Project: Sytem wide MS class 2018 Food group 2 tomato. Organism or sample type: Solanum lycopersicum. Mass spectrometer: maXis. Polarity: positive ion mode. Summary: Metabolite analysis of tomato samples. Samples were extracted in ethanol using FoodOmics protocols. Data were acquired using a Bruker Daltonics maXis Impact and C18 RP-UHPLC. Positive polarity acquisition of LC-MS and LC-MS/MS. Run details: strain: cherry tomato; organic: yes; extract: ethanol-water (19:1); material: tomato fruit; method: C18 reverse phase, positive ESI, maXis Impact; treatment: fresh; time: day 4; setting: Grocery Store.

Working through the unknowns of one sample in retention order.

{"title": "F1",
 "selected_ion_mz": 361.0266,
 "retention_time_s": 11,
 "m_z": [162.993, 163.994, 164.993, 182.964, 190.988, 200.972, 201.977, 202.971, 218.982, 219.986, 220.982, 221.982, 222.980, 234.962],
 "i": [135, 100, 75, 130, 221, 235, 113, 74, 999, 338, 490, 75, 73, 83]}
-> Reads as inorganic or metal-containing ion.

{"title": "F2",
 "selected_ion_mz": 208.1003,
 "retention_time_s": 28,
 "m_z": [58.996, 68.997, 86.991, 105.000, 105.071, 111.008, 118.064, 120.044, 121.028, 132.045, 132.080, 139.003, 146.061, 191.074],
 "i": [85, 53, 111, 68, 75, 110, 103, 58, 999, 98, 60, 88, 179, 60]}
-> Tentative composition C8H18NO3S+. This spectrum alone may not be enough to confirm it. Some main peaks are unassigned, so the spectrum may be mixed.

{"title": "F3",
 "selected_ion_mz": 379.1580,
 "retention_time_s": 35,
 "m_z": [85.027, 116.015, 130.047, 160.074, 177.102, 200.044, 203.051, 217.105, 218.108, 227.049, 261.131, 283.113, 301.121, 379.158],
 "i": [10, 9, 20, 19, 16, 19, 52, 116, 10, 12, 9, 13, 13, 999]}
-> Likely formula C14H28O10 ([M+Na]+, ion C14H28NaO10+).

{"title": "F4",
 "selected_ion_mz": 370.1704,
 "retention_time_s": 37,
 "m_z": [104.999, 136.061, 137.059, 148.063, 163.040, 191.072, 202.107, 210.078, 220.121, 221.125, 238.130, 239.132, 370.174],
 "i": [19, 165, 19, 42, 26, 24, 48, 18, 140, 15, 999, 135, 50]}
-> [M+H]+ of C15H23N5O6; a weak lead is CC(C)(O)C(O)CNc1ncnc2c1ncn2C1OC(CO)C(O)C1O or something close to it. Class: Purine nucleosides.
Ranked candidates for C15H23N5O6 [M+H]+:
  0.18 CC(C)(O)C(O)CNc1ncnc2c1ncn2C1OC(CO)C(O)C1O
  0.07 OCC(CO)CCNc1ncnc2c1ncn2C1OC(CO)C(O)C1O (in silico)
  0.04 CC(O)(CO)CCNc1ncnc2c1ncn2C1OC(CO)C(O)C1O (in silico)
  0.71 not listed
Peak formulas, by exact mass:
  370.174 C15H24N5O6+ (precursor)
  238.130 C10H16N5O2+
  220.121 C12H16N2O2+•
  202.107 C9H16NO4+
  136.061 C4H10NO4+

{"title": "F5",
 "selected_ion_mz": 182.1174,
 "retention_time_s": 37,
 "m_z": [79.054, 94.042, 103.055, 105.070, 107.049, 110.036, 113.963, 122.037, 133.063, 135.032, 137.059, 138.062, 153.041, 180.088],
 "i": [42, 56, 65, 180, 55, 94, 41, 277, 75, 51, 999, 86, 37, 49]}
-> Tentative composition C10H16NO2+. This spectrum alone may not be enough to confirm it.

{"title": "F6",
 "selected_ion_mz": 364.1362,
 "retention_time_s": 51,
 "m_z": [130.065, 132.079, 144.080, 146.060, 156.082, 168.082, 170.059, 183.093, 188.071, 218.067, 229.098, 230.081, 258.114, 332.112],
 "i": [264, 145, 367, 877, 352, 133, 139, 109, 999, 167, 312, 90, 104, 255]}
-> Small ions: 144.080 C10H10N+, 130.065 C9H8N+.

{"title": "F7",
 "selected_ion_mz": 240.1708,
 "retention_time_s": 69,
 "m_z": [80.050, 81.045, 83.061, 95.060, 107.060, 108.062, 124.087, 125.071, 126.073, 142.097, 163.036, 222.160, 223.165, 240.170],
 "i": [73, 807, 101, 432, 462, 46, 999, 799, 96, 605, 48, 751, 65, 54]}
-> [M+H]+ of C12H21N3O2, probably CCCCCC(=O)NC(CO)Cc1cnc[nH]1. Class: Fatty Acyls.
Ranked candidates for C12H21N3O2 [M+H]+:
  0.73 CCCCCC(=O)NC(CO)Cc1cnc[nH]1
  0.27 not listed
Peak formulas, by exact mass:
  240.170 C12H22N3O2+ (precursor)
  222.160 C12H20N3O+ (loss of H2O)
  142.097 C6H12N3O+ (loss of C6H10O)
  125.071 C6H9N2O+
  124.087 C6H10N3+
  107.060 C6H7N2+
  95.060 C5H7N2+
  83.061 C4H7N2+
  81.045 C4H5N2+
  80.050 C5H6N+

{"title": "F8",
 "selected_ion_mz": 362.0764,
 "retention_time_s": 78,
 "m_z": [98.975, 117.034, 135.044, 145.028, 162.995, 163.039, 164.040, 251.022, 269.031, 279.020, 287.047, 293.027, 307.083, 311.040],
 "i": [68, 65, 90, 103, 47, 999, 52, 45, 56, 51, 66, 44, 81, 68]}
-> Not annotated.

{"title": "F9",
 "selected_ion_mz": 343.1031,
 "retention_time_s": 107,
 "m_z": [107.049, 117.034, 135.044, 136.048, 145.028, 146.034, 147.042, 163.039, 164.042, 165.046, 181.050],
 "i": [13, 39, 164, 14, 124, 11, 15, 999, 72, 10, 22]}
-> [M+H]+ of C15H18O9; a weak lead is Caffeic acid hexoside, O=C(C=Cc1ccc(O)c(O)c1)OC1OC(CO)C(O)C(O)C1O or something close to it. Class: Cinnamic acids and derivatives.
Ranked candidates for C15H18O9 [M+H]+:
  0.60 Caffeic acid hexoside, O=C(C=Cc1ccc(O)c(O)c1)OC1OC(CO)C(O)C(O)C1O
  0.04 Caffeic acid 3-glucoside, O=C(O)C=Cc1ccc(O)c(OC2OC(CO)C(O)C(O)C2O)c1
  0.36 not listed
Peak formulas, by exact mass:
  163.039 C9H7O3+
  145.028 C9H5O2+
  135.044 C8H7O2+

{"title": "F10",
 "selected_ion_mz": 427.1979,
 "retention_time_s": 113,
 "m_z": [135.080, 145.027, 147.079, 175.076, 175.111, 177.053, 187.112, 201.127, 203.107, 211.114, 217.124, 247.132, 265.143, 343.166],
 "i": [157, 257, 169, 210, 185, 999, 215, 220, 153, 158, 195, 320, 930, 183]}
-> Tentative composition C21H31O9+. This scan alone may not settle the call.

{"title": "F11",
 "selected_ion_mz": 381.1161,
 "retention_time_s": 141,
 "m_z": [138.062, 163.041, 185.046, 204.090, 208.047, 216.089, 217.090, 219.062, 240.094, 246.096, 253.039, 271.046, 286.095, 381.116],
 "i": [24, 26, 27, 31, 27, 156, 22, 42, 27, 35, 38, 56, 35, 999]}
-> Tentative composition C16H22NaO9+. This ion alone may not settle the call.

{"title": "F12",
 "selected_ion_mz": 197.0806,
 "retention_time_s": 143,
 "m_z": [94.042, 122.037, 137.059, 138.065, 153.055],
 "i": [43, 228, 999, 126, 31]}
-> [M+H]+ of C10H12O4; a weak lead is 4Hydroxy3MEthoxyPhenylPropionic acid, COc1cc(CCC(=O)O)ccc1O or something close to it. Class: Phenols.
Ranked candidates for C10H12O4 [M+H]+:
  0.46 4Hydroxy3MEthoxyPhenylPropionic acid, COc1cc(CCC(=O)O)ccc1O
  0.14 COC(=O)Cc1ccc(O)c(OC)c1
  0.40 not listed
Peak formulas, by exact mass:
  137.059 C8H9O2+ (loss of C2H4O2)
  122.037 C7H6O2+•

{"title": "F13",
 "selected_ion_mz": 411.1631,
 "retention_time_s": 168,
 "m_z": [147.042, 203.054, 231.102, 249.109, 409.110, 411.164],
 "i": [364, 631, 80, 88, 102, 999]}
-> Composition C18H28NaO9+; not identified further. This scan alone may not settle the call.

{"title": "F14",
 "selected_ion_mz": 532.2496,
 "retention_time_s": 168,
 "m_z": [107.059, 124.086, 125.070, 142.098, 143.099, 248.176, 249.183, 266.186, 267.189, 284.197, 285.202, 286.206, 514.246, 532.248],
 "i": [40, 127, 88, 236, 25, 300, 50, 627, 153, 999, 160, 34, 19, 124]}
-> Tentative composition C23H38N3O11+.
Peak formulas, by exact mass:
  532.248 C23H38N3O11+ (precursor)
  284.197 C14H26N3O3+
  266.186 C14H24N3O2+
  248.176 C14H22N3O+
  142.098 C6H12N3O+
  107.059 C6H7N2+

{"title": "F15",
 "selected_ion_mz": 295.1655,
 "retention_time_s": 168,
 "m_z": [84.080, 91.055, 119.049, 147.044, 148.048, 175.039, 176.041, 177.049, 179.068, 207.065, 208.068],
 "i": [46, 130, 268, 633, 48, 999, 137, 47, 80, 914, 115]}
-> Composition C15H23N2O4+; not identified further.
Peak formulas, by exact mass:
  207.065 C11H11O4+ (loss of C4H12N2)
  147.044 C9H7O2+
  119.049 C8H7O+
  91.055 C7H7+

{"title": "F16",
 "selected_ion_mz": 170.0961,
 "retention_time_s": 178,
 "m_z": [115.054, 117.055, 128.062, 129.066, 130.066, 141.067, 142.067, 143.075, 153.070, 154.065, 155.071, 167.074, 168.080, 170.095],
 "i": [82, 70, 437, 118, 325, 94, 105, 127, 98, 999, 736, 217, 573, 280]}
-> Composition C12H12N+; not identified further. This scan alone may not settle the call.

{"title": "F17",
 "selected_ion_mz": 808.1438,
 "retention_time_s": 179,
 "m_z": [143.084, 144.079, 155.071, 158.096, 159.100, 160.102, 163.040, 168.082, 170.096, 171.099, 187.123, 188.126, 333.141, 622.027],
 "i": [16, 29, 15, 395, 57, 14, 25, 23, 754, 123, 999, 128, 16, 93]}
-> Small ions: 170.096 C12H12N+, 158.096 C11H12N+.

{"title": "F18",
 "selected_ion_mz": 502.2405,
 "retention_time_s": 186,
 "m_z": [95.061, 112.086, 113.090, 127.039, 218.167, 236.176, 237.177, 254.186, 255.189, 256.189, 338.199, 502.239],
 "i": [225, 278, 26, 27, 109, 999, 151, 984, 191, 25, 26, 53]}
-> Tentative composition C22H36N3O10+.
Peak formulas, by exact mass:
  502.239 C22H36N3O10+ (precursor)
  254.186 C13H24N3O2+
  236.176 C13H22N3O+
  218.167 C15H22O+•
  112.086 C5H10N3+

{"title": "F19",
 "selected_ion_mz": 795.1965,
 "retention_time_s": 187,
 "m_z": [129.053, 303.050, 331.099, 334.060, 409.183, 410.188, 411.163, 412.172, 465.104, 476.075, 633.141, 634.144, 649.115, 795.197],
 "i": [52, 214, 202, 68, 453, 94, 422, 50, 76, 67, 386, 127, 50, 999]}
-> [M+Na]+ of C33H40O21; probably quercetin 3-rutinoside-7-galactoside, CC1OC(OCC2OC(Oc3c(-c4ccc(O)c(O)c4)oc4cc(OC5OC(CO)C(O)C(O)C5O)cc(O)c4c3=O)C(O)C(O)C2O)C(O)C(O)C1O or a near isomer. Class: Flavonoids.
Ranked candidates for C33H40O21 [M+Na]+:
  0.08 CC1OC(OCC2OC(Oc3cc4c(=O)cc(OC5OC(CO)C(O)C(O)C5O)cc-4oc3-c3cc(O)c(O)c(O)c3)C(O)C(O)C2O)C(O)C(O)C1O
  0.05 quercetin 3-rutinoside-7-galactoside, CC1OC(OCC2OC(Oc3c(-c4ccc(O)c(O)c4)oc4cc(OC5OC(CO)C(O)C(O)C5O)cc(O)c4c3=O)C(O)C(O)C2O)C(O)C(O)C1O
  0.87 not listed
Peak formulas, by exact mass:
  795.197 C33H40NaO21+ (precursor)
  633.141 C27H30NaO16+
  465.104 C21H21O12+
  411.163 C18H28NaO9+
  409.183 C19H30NaO8+
  331.099 C12H20NaO9+
  303.050 C15H11O7+
  129.053 C4H10NaO3+

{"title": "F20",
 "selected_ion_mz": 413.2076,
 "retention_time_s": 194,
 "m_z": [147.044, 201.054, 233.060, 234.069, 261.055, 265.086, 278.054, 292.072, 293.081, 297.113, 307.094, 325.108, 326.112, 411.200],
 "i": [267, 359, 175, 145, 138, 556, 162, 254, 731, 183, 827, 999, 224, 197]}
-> Likely formula C23H28N2O5 ([M+H]+, ion C23H29N2O5+).

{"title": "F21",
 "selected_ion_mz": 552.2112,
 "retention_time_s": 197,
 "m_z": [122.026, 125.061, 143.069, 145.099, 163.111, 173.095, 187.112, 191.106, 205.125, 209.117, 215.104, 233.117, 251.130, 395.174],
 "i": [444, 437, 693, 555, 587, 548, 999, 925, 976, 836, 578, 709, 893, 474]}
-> Tentative composition C23H38NO12S+.
Peak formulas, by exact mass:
  395.174 C17H31O8S+
  251.130 C17H17NO+•
  233.117 C14H17O3+
  209.117 C12H17O3+
  205.125 C10H21O2S+
  191.106 C12H15O2+
  187.112 C13H15O+
  173.095 C12H13O+
  143.069 C7H11O3+
  125.061 C7H9O2+
  122.026 C3H8NO2S+

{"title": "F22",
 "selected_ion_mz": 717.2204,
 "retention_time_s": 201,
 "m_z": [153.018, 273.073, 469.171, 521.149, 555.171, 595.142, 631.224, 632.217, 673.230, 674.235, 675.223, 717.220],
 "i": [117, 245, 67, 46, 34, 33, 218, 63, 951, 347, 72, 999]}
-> Likely formula C29H42O19 ([M+Na]+, ion C29H42NaO19+).
Peak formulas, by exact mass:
  717.220 C29H42NaO19+ (precursor)
  673.230 C28H42NaO17+ (loss of CO2)
  631.224 C28H39O16+ (loss of CH3NaO3)
  469.171 C22H29O11+
  273.073 C13H14NaO5+
  153.018 C7H5O4+

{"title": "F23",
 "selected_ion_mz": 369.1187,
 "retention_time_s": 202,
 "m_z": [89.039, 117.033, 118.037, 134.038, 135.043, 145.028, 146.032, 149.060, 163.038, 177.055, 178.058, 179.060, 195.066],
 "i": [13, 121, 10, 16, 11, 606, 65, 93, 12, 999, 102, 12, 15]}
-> Tentatively 3-O-Feruloylquinic acid, COc1cc(C=CC(=O)OC2CC(O)(C(=O)O)CC(O)C2O)ccc1O (C17H20O9, [M+H]+). Class: Organooxygen compounds.
Ranked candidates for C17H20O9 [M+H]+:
  0.69 3-O-Feruloylquinic acid, COc1cc(C=CC(=O)OC2CC(O)(C(=O)O)CC(O)C2O)ccc1O
  0.08 COc1ccc(C=CC(=O)OC2CC(O)(C(=O)O)CC(O)C2O)cc1O
  0.04 4-Feruloylquinic acid, COc1cc(C=CC(=O)OC2C(O)CC(O)(C(=O)O)CC2O)ccc1O
  0.19 not listed
Peak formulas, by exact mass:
  177.055 C10H9O3+
  149.060 C9H9O2+
  145.028 C9H5O2+
  117.033 C8H5O+

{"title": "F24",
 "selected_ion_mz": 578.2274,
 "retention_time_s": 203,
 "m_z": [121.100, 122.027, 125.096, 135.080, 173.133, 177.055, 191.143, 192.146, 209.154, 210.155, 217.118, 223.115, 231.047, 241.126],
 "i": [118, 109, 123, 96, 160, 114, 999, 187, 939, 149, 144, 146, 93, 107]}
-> Small ions: 135.080 C9H11O+, 125.096 C8H13O+.

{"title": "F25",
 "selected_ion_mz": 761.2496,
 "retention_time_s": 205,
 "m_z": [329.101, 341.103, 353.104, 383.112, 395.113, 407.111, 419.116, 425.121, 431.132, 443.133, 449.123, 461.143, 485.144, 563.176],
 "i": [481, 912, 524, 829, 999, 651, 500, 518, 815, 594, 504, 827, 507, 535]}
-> Likely formula C33H44O20 ([M+H]+, ion C33H45O20+).

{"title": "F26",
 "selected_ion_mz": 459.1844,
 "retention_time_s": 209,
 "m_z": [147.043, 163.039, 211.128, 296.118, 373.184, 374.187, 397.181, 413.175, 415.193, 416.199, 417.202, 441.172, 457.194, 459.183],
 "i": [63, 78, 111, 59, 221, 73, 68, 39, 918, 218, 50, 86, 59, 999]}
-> Likely formula C19H32O11 ([M+Na]+, ion C19H32NaO11+).
Peak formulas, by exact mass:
  459.183 C19H32NaO11+ (precursor)
  441.172 C19H30NaO10+ (loss of H2O)
  415.193 C18H32NaO9+ (loss of CO2)
  397.181 C18H30NaO8+ (loss of CH2O3)
  373.184 C16H30NaO8+ (loss of C3H2O3)
  163.039 C9H7O3+
  147.043 C7H8NaO2+

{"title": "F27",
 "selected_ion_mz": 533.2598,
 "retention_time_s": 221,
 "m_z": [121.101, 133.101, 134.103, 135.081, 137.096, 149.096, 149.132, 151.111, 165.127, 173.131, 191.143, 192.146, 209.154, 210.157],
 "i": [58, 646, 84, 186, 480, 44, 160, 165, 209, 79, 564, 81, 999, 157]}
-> [M+H]+ of C25H40O12; a weak lead is CC1=CC(=O)CC(C)(C)C1C=CC(C)OC1OC(CO)C(O)C(O)C1OC1OC(CO)C(O)C(O)C1O or something close to it. Class: Fatty Acyls.
Ranked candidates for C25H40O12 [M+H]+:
  0.12 CC1=CC(=O)CC(C)(C)C1C=CC(C)OC1OC(CO)C(O)C(O)C1OC1OC(CO)C(O)C(O)C1O
  0.11 CC1=CC(=O)CC(C)(C)C1C=CC(C)OC1OC(COC2OC(CO)C(O)C(O)C2O)C(O)C(O)C1O
  0.77 not listed
Peak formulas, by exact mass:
  209.154 C13H21O2+
  191.143 C13H19O+
  173.131 C13H17+
  165.127 C11H17O+
  151.111 C10H15O+
  149.132 C11H17+
  149.096 C10H13O+
  137.096 C9H13O+
  135.081 C9H11O+
  133.101 C10H13+
  121.101 C9H13+

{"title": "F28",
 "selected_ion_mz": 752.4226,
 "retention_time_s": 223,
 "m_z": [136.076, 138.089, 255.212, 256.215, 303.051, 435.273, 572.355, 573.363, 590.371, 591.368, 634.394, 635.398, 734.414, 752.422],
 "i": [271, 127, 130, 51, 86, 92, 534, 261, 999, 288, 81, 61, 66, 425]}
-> Mass differences fit C6H10O5 to 590.371. Small ions: 136.076 C8H10NO+.

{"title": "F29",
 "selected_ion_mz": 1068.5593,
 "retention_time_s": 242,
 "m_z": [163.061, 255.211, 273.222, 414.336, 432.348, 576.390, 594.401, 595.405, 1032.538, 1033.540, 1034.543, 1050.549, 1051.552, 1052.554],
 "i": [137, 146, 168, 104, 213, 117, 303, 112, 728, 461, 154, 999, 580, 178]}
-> Tentative composition C50H86NO23+.
Peak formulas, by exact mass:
  1051.552 C50H85NO22+•
  1050.549 C50H84NO22+ (loss of H2O)
  1033.540 C50H83NO21+•
  1032.538 C50H82NO21+ (loss of 2 H2O)
  594.401 C33H56NO8+
  432.348 C27H46NO3+
  414.336 C27H44NO2+
  273.222 C19H29O+
  255.211 C19H27+
  163.061 C6H11O5+
